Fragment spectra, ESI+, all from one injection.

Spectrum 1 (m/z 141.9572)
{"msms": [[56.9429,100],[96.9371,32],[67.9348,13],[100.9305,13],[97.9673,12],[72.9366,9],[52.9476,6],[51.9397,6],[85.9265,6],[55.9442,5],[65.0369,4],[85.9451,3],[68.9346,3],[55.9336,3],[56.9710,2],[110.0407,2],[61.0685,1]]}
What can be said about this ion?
Likely inorganic or metal-containing ion.

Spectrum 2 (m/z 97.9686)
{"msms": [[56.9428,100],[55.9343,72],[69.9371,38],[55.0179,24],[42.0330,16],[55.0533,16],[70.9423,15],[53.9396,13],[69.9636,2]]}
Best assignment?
Likely inorganic or metal-containing ion.

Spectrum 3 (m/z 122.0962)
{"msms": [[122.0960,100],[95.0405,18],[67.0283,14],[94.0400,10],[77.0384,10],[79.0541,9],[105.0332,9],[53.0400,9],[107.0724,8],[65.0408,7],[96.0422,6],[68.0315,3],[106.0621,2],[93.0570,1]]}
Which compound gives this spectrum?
Precursor loses C2H7N to 77.0384. C8H12N+; most likely C8H11N as [M+H]+. No structure assigned.

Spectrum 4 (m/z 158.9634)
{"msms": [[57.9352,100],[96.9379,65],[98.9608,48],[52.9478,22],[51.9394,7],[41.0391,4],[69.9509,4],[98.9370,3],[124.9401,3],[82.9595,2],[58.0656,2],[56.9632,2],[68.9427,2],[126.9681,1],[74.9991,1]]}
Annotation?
Likely inorganic or metal-containing ion.

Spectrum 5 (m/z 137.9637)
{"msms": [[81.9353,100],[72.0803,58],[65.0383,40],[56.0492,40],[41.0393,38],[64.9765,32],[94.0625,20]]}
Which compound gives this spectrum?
Formula: undetermined. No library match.

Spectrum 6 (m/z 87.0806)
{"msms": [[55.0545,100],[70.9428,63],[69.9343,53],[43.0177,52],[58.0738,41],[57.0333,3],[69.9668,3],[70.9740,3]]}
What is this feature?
Precursor loses CH4O to 55.0545. C5H11O+; most likely C5H10O as [M+H]+. No structure assigned.

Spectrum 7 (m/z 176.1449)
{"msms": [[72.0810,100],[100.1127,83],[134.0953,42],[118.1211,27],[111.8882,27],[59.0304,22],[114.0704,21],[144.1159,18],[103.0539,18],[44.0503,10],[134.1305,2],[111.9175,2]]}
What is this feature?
Small ions: 103.0539 C8H7+, 72.0810 C4H10N+. Formula: undetermined. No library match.

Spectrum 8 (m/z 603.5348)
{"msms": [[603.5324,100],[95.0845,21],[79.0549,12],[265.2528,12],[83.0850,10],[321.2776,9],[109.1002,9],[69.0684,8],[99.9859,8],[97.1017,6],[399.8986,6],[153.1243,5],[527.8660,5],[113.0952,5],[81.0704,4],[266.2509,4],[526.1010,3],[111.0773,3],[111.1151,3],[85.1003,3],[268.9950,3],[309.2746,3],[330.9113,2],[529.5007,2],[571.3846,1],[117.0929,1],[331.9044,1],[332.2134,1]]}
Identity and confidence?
Fragments: 265.2528 C18H33O+, 95.0845 C7H11+, 83.0850 C6H11+, 79.0549 C6H7+. Best ion formula, uncertain: C39H71O4+. Class: Glycerolipids.

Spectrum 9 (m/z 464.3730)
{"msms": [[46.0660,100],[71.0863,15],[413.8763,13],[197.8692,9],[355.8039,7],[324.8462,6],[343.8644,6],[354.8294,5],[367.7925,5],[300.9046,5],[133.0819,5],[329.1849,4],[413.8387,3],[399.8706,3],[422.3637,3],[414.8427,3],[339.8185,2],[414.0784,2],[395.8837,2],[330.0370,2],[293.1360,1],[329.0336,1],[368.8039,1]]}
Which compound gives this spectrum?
Best ion formula, uncertain: C28H50NO4+.

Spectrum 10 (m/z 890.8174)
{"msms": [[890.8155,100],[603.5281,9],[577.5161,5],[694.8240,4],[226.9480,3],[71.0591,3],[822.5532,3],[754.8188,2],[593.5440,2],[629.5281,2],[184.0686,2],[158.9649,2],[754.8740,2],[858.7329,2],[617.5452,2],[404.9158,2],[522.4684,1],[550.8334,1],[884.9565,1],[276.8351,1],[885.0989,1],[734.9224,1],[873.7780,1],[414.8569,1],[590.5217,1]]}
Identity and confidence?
Best ion formula, uncertain: C56H108NO6+.

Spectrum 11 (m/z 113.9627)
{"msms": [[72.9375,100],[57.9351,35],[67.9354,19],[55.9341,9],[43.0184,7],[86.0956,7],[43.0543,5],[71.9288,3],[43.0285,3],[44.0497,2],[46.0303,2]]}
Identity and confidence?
Likely inorganic or metal-containing ion.

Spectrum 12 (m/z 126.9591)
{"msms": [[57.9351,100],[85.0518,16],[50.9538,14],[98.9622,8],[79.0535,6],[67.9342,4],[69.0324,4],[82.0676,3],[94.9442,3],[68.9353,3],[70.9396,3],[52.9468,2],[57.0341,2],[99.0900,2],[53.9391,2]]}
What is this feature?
Likely inorganic or metal-containing ion.

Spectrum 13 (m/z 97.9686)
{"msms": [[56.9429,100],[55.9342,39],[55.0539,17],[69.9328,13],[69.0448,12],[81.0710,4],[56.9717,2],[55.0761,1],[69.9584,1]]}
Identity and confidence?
Likely inorganic or metal-containing ion.

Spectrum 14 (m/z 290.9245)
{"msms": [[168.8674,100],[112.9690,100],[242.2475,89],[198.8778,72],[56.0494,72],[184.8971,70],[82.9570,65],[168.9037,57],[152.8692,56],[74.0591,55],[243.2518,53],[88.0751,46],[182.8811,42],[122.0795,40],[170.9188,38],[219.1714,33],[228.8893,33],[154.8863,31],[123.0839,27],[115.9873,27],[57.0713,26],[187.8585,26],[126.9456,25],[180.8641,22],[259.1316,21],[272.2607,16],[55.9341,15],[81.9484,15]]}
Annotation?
Small ions: 88.0751 C4H10NO+, 56.0494 C3H6N+. Formula: undetermined. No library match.

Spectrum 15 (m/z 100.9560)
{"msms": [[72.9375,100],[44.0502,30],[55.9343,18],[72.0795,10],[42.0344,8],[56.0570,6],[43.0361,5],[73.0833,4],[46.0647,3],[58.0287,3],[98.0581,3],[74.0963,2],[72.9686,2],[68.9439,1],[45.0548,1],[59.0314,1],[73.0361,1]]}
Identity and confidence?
Likely inorganic or metal-containing ion.

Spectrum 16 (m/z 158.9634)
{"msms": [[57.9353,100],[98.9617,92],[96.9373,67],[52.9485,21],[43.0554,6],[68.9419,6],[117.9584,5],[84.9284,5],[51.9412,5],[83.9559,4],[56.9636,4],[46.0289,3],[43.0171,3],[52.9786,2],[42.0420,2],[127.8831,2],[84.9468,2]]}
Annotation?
Likely inorganic or metal-containing ion.

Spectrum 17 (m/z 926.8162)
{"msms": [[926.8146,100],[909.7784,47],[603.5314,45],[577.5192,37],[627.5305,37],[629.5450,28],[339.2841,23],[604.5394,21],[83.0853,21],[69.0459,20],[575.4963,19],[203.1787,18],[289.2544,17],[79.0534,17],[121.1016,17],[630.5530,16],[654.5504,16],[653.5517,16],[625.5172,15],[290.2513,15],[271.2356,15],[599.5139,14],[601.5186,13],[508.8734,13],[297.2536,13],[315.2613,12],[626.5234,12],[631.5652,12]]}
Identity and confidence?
Fragments: 603.5314 C39H71O4+, 577.5192 C37H69O4+, 203.1787 C15H23+, 83.0853 C6H11+. Ion formula C59H108NO6+; adduct and structure open.

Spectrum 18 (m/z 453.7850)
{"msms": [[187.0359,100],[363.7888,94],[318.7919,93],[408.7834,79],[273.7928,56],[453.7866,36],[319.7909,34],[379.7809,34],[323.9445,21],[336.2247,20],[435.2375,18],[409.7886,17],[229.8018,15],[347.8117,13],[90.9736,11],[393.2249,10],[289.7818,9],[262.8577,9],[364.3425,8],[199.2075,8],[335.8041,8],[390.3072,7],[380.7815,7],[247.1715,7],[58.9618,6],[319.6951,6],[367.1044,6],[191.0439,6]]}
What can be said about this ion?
Likely inorganic or metal-containing ion.

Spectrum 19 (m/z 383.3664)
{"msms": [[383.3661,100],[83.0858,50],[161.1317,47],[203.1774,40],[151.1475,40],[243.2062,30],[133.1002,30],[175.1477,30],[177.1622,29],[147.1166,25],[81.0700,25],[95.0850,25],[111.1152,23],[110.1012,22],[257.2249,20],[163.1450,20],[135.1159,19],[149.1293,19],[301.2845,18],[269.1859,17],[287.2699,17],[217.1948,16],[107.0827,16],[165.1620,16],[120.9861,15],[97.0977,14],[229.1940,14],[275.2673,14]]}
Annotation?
Ion formula C28H47+; adduct and structure open.

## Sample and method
Organism: Homo sapiens
Instrument: 6545 Q-TOF LC/MS
Dataset: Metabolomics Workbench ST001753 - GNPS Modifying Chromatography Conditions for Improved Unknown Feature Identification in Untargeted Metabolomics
